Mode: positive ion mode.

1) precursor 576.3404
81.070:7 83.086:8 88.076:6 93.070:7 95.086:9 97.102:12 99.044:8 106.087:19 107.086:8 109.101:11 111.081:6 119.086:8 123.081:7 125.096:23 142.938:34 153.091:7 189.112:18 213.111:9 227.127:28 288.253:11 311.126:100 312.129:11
Small ions: 125.096 C8H13O+, 123.081 C8H11O+, 119.086 C9H11+, 111.081 C7H11O+, 109.101 C8H13+, 107.086 C8H11+, 106.087 C4H12NO2+, 99.044 C5H7O2+, 97.102 C7H13+, 95.086 C7H11+, 93.070 C7H9+, 88.076 C4H10NO+, 83.086 C6H11+, 81.070 C6H9+. Ranked ion formulas (unconfirmed): C27H56KNO7P+ 0.15. RT 295 s.

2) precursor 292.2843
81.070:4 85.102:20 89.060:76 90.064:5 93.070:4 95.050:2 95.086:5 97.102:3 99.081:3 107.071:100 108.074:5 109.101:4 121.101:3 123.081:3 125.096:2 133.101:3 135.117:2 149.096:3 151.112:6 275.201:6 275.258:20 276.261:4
[M+NH4]+ of C16H34O3; a weak lead is 2-(2-dodecoxyethoxy)ethanol, CCCCCCCCCCCCOCCOCCO or something close to it. Class: Organooxygen compounds. RT 315 s.
Structure candidates for C16H34O3 [M+NH4]+, most likely first: 2-(2-dodecoxyethoxy)ethanol, CCCCCCCCCCCCOCCOCCO: 0.51; 2-[2-(10-methylundecoxy)ethoxy]ethanol, CC(C)CCCCCCCCCOCCOCCO: 0.04; 2-[2-(9-methylundecoxy)ethoxy]ethanol, CCC(C)CCCCCCCCOCCOCCO: 0.03; something else: 0.42
Fragment ions: m/z 81.070 C6H9+; m/z 85.102 C6H13+; m/z 95.086 C7H11+; m/z 107.071 C4H11O3+; m/z 275.258 C16H35O3+

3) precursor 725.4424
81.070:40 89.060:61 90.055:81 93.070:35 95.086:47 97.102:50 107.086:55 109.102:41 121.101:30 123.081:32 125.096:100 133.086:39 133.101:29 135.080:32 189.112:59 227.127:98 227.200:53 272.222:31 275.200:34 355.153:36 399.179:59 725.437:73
Small ions: 135.080 C9H11O+, 133.101 C10H13+, 133.086 C6H13O3+, 125.096 C8H13O+, 123.081 C8H11O+, 121.101 C9H13+, 109.102 C8H13+, 107.086 C8H11+, 97.102 C7H13+, 95.086 C7H11+, 93.070 C7H9+, 90.055 C3H8NO2+, 89.060 C4H9O2+, 81.070 C6H9+. Possible markers: 133.086 (polyethylene glycol unit), 89.060 (polyethylene glycol unit). RT 311 s.

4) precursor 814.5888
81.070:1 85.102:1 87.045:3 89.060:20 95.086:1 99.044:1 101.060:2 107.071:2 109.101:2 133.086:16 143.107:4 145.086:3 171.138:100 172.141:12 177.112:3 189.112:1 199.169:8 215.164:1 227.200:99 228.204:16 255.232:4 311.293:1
C41H84NO14+; most likely C41H80O14 as [M+NH4]+. No structure assigned. RT 352 s.
Structure candidates for C41H80O14 [M+NH4]+, most likely first: CCCCCCCCCCCC(=O)OCCOCCOCCOCCOCCOCCOCCOCCOCCOCCOCCOC(=O)CCCCCC: 0.30; CCCCCCCCCCC(=O)OCCOCCOCCOCCOCCOCCOCCOCCOCCOCCOCCOC(=O)CCCCCCC (in silico): 0.06; something else: 0.64
Fragment ions: m/z 89.060 C4H9O2+; m/z 133.086 C6H13O3+; m/z 171.138 C10H19O2+; m/z 199.169 C12H23O2+; m/z 227.200 C14H27O2+; m/z 255.232 C16H31O2+

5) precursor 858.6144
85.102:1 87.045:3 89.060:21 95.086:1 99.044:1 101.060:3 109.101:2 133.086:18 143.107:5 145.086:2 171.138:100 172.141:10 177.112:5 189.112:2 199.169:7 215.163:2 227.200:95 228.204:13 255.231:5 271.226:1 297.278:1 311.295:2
C43H88NO15+; most likely C43H84O15 as [M+NH4]+. No structure assigned. RT 352 s.
Structure candidates for C43H84O15 [M+NH4]+, most likely first: CCCCCCCCCCCC(=O)OCCOCCOCCOCCOCCOCCOCCOCCOCCOCCOCCOCCOC(=O)CCCCCC: 0.30; CCCCCCCCCCC(=O)OCCOCCOCCOCCOCCOCCOCCOCCOCCOCCOCCOCCOC(=O)CCCCCCC (in silico): 0.04; something else: 0.66
Fragment ions: m/z 89.060 C4H9O2+; m/z 133.086 C6H13O3+; m/z 143.107 C8H15O2+; m/z 171.138 C10H19O2+; m/z 177.112 C8H17O4+; m/z 199.169 C12H23O2+; m/z 227.200 C14H27O2+; m/z 255.231 C16H31O2+

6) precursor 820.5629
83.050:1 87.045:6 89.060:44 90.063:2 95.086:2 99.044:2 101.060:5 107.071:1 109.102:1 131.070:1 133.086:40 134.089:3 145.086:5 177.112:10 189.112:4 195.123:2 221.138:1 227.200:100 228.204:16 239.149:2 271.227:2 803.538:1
Small ions: 133.086 C6H13O3+, 89.060 C4H9O2+, 87.045 C4H7O2+. Possible markers: 133.086 (polyethylene glycol unit), 89.060 (polyethylene glycol unit). RT 314 s.

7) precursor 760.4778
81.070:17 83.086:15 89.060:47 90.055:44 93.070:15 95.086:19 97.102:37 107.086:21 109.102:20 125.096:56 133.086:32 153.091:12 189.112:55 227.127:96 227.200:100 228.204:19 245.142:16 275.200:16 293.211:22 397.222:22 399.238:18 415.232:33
Small ions: 133.086 C6H13O3+, 125.096 C8H13O+, 109.102 C8H13+, 107.086 C8H11+, 97.102 C7H13+, 95.086 C7H11+, 93.070 C7H9+, 90.055 C3H8NO2+, 89.060 C4H9O2+, 83.086 C6H11+, 81.070 C6H9+. Possible markers: 133.086 (polyethylene glycol unit), 89.060 (polyethylene glycol unit). RT 311 s.

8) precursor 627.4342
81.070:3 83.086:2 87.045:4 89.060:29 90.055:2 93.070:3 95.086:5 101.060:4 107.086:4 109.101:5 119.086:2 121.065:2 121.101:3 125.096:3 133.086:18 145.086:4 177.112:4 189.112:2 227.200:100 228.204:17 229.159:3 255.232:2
Small ions: 133.086 C6H13O3+, 89.060 C4H9O2+. Possible markers: 133.086 (polyethylene glycol unit), 89.060 (polyethylene glycol unit). RT 316 s.

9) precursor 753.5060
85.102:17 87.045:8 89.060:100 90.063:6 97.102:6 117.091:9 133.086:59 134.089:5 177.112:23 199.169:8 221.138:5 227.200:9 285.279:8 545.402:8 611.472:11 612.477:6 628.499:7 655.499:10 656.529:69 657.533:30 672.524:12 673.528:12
Small ions: 133.086 C6H13O3+, 117.091 C6H13O2+, 97.102 C7H13+, 89.060 C4H9O2+, 87.045 C4H7O2+, 85.102 C6H13+. Possible markers: 133.086 (polyethylene glycol unit), 89.060 (polyethylene glycol unit). RT 364 s.

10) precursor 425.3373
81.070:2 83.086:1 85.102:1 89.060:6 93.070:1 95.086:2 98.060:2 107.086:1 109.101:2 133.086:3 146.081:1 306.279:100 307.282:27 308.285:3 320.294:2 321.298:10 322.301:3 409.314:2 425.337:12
[M+H]+ of C24H44N2O4; probably CCCCCC=CCC=CCCCCCCCC(=O)NCCN(CCO)CC(=O)O or a near isomer. Class: Carboxylic acids and derivatives. RT 304 s.
Structure candidates for C24H44N2O4 [M+H]+, most likely first: CCCCCC=CCC=CCCCCCCCC(=O)NCCN(CCO)CC(=O)O: 0.75; something else: 0.25
Fragment ions: m/z 306.279 C20H36NO+; m/z 425.337 C24H45N2O4+ precursor

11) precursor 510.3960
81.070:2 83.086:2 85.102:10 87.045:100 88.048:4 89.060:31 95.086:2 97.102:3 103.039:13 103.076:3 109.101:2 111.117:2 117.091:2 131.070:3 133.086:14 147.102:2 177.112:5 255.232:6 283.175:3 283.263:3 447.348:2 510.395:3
Small ions: 133.086 C6H13O3+, 103.039 C4H7O3+, 89.060 C4H9O2+, 87.045 C4H7O2+, 85.102 C6H13+. Possible markers: 89.060 (polyethylene glycol unit). RT 344 s.

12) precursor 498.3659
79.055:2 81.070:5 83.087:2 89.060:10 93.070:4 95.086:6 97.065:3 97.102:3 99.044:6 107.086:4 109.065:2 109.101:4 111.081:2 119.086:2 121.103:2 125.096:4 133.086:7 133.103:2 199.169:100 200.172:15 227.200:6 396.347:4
Small ions: 133.086 C6H13O3+, 99.044 C5H7O2+, 95.086 C7H11+, 89.060 C4H9O2+. RT 307 s.

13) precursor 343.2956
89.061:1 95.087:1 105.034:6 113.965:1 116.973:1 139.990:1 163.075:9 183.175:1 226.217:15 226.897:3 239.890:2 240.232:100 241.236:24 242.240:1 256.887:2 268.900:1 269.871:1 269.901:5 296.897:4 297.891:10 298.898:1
Ion formula C19H39N2O3+; adduct and structure open. Class: Carboxylic acids and derivatives. A better scan would help confirm this. RT 470 s.
Fragment ions: m/z 105.034 C7H5O+; m/z 163.075 C10H11O2+; m/z 226.217 C14H28NO+; m/z 240.232 C15H30NO+

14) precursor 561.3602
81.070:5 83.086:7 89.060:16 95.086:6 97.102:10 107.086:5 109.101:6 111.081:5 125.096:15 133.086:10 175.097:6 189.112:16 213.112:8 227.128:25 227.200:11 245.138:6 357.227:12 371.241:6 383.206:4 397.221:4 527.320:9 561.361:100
Small ions: 133.086 C6H13O3+, 125.096 C8H13O+, 111.081 C7H11O+, 109.101 C8H13+, 107.086 C8H11+, 97.102 C7H13+, 95.086 C7H11+, 89.060 C4H9O2+, 83.086 C6H11+, 81.070 C6H9+. Possible markers: 133.086 (polyethylene glycol unit), 89.060 (polyethylene glycol unit). RT 317 s.

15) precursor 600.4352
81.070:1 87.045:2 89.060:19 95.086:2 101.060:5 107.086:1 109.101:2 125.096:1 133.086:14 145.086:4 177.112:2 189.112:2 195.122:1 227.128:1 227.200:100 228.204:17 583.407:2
Small ions: 133.086 C6H13O3+, 89.060 C4H9O2+. Possible markers: 89.060 (polyethylene glycol unit). RT 315 s.

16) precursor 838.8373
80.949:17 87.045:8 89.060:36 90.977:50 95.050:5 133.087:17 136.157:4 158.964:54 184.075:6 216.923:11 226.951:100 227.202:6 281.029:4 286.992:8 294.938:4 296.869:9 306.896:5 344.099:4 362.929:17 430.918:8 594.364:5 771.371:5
Small ions: 95.050 C6H7O+, 89.060 C4H9O2+. Possible markers: 89.060 (polyethylene glycol unit). RT 467 s.

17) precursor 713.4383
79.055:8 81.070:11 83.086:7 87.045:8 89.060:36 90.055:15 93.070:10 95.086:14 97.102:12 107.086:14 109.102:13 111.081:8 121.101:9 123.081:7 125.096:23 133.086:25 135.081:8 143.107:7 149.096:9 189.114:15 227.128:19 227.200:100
Small ions: 143.107 C8H15O2+, 135.081 C9H11O+, 133.086 C6H13O3+, 125.096 C8H13O+, 123.081 C8H11O+, 121.101 C9H13+, 111.081 C7H11O+, 109.102 C8H13+, 107.086 C8H11+, 97.102 C7H13+, 95.086 C7H11+, 93.070 C7H9+, 90.055 C3H8NO2+, 89.060 C4H9O2+, 87.045 C4H7O2+, 83.086 C6H11+, 81.070 C6H9+, 79.055 C6H7+. Possible markers: 133.086 (polyethylene glycol unit), 89.060 (polyethylene glycol unit). RT 312 s.

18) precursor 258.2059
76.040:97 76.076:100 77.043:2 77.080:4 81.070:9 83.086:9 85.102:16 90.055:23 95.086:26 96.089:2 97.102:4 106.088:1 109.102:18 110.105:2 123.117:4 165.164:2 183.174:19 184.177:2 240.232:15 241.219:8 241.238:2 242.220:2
[M+H]+ of C14H27NO3; probably N-Lauroylglycine, CCCCCCCCCCCC(=O)NCC(=O)O or a near isomer. Class: Carboxylic acids and derivatives. RT 302 s.
Structure candidates for C14H27NO3 [M+H]+, most likely first: N-Lauroylglycine, CCCCCCCCCCCC(=O)NCC(=O)O: 0.80; something else: 0.20
Fragment ions: m/z 76.040 C2H6NO2+; m/z 76.076 C3H10NO+; m/z 81.070 C6H9+; m/z 83.086 C6H11+; m/z 85.102 C6H13+; m/z 90.055 C3H8NO2+; m/z 95.086 C7H11+; m/z 97.102 C7H13+; m/z 109.102 C8H13+; m/z 183.174 C12H23O+

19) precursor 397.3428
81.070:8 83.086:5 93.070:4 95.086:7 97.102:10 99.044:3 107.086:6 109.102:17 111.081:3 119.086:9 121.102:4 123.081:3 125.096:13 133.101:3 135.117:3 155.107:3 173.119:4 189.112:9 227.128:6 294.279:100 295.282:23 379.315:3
[M]+ of C23H45N2O3; a weak lead is CCCCCCC=CCCCCCCCC(=O)NCCC[N+](C)(C)CC(=O)O or something close to it. RT 301 s.
Structure candidates for C23H45N2O3 [M]+, most likely first: CCCCCCC=CCCCCCCCC(=O)NCCC[N+](C)(C)CC(=O)O: 0.42; something else: 0.58
Fragment ions: m/z 81.070 C6H9+; m/z 83.086 C6H11+; m/z 93.070 C7H9+; m/z 95.086 C7H11+; m/z 97.102 C7H13+; m/z 107.086 C8H11+; m/z 109.102 C8H13+; m/z 119.086 C9H11+; m/z 125.096 C8H13O+; m/z 294.279 C19H36NO+

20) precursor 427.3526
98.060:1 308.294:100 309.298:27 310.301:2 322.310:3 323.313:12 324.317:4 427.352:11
[M+H]+ of C24H46N2O4; a weak lead is CCCCCCCCC=CCCCCCCCC(=O)NCCN(CCO)CC(=O)O or something close to it. Class: Carboxylic acids and derivatives. RT 314 s.
Structure candidates for C24H46N2O4 [M+H]+, most likely first: CCCCCCCCC=CCCCCCCCC(=O)NCCN(CCO)CC(=O)O: 0.68; CCCCCCCCC=CCCCCCCCC(=O)NCC[N+]([O-])(CC)CC(=O)O (in silico): 0.03; something else: 0.29
Fragment ions: m/z 308.294 C20H38NO+; m/z 427.352 C24H47N2O4+ precursor

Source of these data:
Sample origin: Homo sapiens
Acquired on: Q Exactive
Preparation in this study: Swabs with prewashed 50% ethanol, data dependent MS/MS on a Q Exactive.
Extract: 50% ethanol swab
Material: skin or object surface swab
Title: MS Group 4 Person 4.1 through 4.4
